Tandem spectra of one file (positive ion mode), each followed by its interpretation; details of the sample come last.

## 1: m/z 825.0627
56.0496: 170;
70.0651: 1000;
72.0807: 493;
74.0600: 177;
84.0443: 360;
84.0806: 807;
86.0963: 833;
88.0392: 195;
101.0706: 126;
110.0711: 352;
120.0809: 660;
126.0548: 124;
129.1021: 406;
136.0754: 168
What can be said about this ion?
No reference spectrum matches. No formula scored well. Low-mass fragments fit 86.0963 C5H12N+, 84.0806 C5H10N+, 70.0651 C4H8N+. Retention time: 318 s.

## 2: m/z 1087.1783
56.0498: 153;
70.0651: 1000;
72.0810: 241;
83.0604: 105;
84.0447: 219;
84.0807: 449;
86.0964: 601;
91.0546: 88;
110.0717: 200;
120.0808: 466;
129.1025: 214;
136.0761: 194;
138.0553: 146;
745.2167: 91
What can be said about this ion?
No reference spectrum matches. No formula scored well. Low-mass fragments fit 120.0808 C8H10N+, 86.0964 C5H12N+, 70.0651 C4H8N+. Retention time: 318 s.

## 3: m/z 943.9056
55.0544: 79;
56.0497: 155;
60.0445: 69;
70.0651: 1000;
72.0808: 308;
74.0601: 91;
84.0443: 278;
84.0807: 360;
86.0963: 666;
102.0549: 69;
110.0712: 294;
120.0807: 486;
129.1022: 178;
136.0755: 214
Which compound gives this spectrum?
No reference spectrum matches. No formula scored well. Low-mass fragments fit 120.0807 C8H10N+, 86.0963 C5H12N+, 70.0651 C4H8N+. Retention time: 318 s.

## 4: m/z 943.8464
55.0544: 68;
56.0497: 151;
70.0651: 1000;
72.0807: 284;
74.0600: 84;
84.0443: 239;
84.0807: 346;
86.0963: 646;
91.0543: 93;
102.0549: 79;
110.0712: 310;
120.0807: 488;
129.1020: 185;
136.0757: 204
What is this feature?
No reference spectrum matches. No formula scored well. Low-mass fragments fit 120.0807 C8H10N+, 86.0963 C5H12N+, 70.0651 C4H8N+. Retention time: 319 s.

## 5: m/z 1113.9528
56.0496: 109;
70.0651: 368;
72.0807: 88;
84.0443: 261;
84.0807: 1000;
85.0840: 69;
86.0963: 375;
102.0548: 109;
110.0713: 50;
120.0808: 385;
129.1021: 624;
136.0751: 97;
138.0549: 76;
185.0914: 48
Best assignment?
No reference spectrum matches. No formula scored well. Low-mass fragments fit 129.1021 C6H13N2O+, 120.0808 C8H10N+, 84.0807 C5H10N+. Retention time: 319 s.

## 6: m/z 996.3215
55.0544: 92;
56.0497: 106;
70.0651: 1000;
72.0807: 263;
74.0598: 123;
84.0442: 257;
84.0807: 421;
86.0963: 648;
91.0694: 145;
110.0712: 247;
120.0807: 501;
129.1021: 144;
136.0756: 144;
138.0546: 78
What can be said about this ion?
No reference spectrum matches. No formula scored well. Low-mass fragments fit 120.0807 C8H10N+, 86.0963 C5H12N+, 70.0651 C4H8N+. Retention time: 321 s.

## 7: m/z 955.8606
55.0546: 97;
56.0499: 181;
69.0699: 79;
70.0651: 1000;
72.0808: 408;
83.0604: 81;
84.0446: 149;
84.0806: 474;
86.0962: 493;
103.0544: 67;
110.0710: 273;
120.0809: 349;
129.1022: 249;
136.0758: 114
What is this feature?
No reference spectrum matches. No formula scored well. Low-mass fragments fit 86.0962 C5H12N+, 84.0806 C5H10N+, 70.0651 C4H8N+. Retention time: 321 s.

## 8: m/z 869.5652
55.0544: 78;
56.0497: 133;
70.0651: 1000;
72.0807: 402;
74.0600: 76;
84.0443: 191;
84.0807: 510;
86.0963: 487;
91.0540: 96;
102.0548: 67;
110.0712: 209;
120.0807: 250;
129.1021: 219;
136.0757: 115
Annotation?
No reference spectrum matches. No formula scored well. Low-mass fragments fit 86.0963 C5H12N+, 84.0807 C5H10N+, 70.0651 C4H8N+. Retention time: 321 s.

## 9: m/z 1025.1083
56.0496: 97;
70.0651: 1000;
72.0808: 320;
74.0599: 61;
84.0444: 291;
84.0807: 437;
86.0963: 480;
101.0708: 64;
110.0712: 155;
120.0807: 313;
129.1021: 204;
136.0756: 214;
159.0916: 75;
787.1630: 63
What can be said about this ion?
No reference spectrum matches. No formula scored well. Low-mass fragments fit 86.0963 C5H12N+, 84.0807 C5H10N+, 70.0651 C4H8N+. Retention time: 323 s.

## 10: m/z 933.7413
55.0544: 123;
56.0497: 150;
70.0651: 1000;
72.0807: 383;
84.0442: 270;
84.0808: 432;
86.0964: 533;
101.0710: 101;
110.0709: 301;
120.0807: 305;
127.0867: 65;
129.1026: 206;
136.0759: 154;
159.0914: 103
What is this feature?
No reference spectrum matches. No formula scored well. Low-mass fragments fit 86.0964 C5H12N+, 84.0808 C5H10N+, 70.0651 C4H8N+. Retention time: 324 s.

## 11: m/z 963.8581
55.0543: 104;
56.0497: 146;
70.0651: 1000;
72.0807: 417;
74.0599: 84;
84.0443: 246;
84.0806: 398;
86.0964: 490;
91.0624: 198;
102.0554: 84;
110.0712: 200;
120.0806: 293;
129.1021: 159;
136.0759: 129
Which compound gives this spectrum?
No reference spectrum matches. No formula scored well. Low-mass fragments fit 86.0964 C5H12N+, 72.0807 C4H10N+, 70.0651 C4H8N+. Retention time: 324 s.

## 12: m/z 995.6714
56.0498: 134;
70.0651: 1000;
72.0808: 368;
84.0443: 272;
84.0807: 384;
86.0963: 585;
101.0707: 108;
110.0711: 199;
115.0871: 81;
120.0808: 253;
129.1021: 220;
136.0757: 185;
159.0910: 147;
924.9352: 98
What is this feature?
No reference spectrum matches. No formula scored well. Low-mass fragments fit 86.0963 C5H12N+, 84.0807 C5H10N+, 70.0651 C4H8N+. Retention time: 324 s.

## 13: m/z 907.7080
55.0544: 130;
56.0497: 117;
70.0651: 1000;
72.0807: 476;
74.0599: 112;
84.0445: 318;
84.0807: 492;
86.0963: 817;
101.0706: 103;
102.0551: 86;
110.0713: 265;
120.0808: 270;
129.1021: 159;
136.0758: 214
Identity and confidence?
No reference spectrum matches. No formula scored well. Low-mass fragments fit 86.0963 C5H12N+, 84.0807 C5H10N+, 70.0651 C4H8N+. Retention time: 325 s.

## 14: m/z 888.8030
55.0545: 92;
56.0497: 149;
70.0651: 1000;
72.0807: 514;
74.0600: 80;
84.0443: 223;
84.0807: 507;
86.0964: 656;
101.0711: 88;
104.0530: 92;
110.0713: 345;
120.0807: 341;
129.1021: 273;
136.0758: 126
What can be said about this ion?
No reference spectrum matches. No formula scored well. Low-mass fragments fit 86.0964 C5H12N+, 72.0807 C4H10N+, 70.0651 C4H8N+. Retention time: 326 s.

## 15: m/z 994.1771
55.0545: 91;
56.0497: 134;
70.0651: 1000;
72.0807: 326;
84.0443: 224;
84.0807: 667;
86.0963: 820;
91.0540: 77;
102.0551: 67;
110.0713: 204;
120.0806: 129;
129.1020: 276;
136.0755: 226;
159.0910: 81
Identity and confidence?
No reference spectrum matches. No formula scored well. Low-mass fragments fit 86.0963 C5H12N+, 84.0807 C5H10N+, 70.0651 C4H8N+. Retention time: 328 s.

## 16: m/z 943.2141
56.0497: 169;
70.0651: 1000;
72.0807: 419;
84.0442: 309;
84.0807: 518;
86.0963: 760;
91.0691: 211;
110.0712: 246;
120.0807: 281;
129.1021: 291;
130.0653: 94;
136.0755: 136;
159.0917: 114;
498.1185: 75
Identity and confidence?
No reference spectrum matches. No formula scored well. Low-mass fragments fit 86.0963 C5H12N+, 84.0807 C5H10N+, 70.0651 C4H8N+. Retention time: 328 s.

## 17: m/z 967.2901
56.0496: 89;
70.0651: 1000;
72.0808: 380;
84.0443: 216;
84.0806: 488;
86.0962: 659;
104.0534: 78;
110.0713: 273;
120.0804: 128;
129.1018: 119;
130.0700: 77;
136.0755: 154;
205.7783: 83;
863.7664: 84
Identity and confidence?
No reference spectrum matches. No formula scored well. Low-mass fragments fit 86.0962 C5H12N+, 84.0806 C5H10N+, 70.0651 C4H8N+. Retention time: 329 s.

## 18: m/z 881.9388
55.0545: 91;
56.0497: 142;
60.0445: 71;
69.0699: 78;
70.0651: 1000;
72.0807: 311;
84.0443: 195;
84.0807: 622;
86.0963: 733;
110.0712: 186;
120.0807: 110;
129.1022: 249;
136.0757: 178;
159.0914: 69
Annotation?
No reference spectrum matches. No formula scored well. Low-mass fragments fit 86.0963 C5H12N+, 84.0807 C5H10N+, 70.0651 C4H8N+. Retention time: 329 s.

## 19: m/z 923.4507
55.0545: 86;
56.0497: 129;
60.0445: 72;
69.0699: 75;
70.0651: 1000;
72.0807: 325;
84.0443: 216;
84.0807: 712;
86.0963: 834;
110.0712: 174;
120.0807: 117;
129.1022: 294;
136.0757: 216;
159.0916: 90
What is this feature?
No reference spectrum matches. No formula scored well. Low-mass fragments fit 86.0963 C5H12N+, 84.0807 C5H10N+, 70.0651 C4H8N+. Retention time: 330 s.

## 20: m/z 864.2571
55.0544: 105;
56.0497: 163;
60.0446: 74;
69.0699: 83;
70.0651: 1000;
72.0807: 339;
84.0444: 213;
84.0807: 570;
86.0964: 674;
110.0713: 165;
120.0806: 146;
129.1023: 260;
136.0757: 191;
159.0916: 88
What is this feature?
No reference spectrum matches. No formula scored well. Low-mass fragments fit 86.0964 C5H12N+, 84.0807 C5H10N+, 70.0651 C4H8N+. Retention time: 330 s.

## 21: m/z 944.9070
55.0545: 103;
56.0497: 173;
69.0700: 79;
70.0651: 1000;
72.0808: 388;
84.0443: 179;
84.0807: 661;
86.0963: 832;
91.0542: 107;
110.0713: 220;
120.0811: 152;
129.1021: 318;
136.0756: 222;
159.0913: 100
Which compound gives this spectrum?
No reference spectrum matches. No formula scored well. Low-mass fragments fit 86.0963 C5H12N+, 84.0807 C5H10N+, 70.0651 C4H8N+. Retention time: 331 s.

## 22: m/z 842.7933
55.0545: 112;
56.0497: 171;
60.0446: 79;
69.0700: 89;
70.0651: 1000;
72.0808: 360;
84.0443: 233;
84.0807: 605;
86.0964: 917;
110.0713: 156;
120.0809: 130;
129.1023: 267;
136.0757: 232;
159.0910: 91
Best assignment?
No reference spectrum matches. No formula scored well. Low-mass fragments fit 86.0964 C5H12N+, 84.0807 C5H10N+, 70.0651 C4H8N+. Retention time: 331 s.

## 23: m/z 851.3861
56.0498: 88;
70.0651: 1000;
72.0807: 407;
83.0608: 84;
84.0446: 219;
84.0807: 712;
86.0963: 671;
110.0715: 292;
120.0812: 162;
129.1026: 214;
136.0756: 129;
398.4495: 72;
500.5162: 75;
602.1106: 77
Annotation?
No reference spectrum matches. No formula scored well. Low-mass fragments fit 86.0963 C5H12N+, 84.0807 C5H10N+, 70.0651 C4H8N+. Retention time: 331 s.

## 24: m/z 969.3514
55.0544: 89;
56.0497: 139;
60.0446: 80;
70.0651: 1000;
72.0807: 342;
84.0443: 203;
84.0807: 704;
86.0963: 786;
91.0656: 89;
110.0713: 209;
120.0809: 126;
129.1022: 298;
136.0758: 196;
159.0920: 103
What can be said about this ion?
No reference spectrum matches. No formula scored well. Low-mass fragments fit 86.0963 C5H12N+, 84.0807 C5H10N+, 70.0651 C4H8N+. Retention time: 332 s.

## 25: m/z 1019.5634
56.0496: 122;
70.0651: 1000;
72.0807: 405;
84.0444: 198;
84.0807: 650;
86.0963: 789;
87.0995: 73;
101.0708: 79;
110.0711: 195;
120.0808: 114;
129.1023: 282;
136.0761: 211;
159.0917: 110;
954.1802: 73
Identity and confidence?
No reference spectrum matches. No formula scored well. Low-mass fragments fit 86.0963 C5H12N+, 84.0807 C5H10N+, 70.0651 C4H8N+. Retention time: 332 s.

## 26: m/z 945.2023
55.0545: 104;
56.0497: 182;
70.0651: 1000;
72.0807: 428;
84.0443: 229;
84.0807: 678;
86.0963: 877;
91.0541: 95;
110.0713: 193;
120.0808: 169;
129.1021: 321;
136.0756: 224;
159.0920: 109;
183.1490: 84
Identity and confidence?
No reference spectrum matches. No formula scored well. Low-mass fragments fit 86.0963 C5H12N+, 84.0807 C5H10N+, 70.0651 C4H8N+. Retention time: 332 s.

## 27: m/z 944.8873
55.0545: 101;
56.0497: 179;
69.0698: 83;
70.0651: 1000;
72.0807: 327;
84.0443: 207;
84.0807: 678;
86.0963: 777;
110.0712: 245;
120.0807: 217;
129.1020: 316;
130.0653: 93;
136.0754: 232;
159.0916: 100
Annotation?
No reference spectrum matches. No formula scored well. Low-mass fragments fit 86.0963 C5H12N+, 84.0807 C5H10N+, 70.0651 C4H8N+. Retention time: 332 s.

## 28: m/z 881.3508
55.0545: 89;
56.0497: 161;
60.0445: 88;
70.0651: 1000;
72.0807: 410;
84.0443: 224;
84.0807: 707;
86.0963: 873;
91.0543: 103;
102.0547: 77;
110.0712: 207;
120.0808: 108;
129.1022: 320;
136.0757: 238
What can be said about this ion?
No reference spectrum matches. No formula scored well. Low-mass fragments fit 86.0963 C5H12N+, 84.0807 C5H10N+, 70.0651 C4H8N+. Retention time: 334 s.

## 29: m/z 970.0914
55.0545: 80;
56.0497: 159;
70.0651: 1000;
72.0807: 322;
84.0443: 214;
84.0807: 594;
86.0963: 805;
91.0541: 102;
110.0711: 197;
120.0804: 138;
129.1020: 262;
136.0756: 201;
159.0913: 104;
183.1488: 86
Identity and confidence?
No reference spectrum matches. No formula scored well. Low-mass fragments fit 86.0963 C5H12N+, 84.0807 C5H10N+, 70.0651 C4H8N+. Retention time: 335 s.

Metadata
Organism or sample type: Mus musculus
Acquired on: Q Exactive
Preparation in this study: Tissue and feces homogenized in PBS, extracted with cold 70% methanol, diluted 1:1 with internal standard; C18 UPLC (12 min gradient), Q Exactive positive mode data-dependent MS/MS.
Genotype: wild type
Material: kidney
Extract: 70% methanol
Data set: BAAT knockout mouse metabolome
Tags: Mouse, bile acid, BAAT
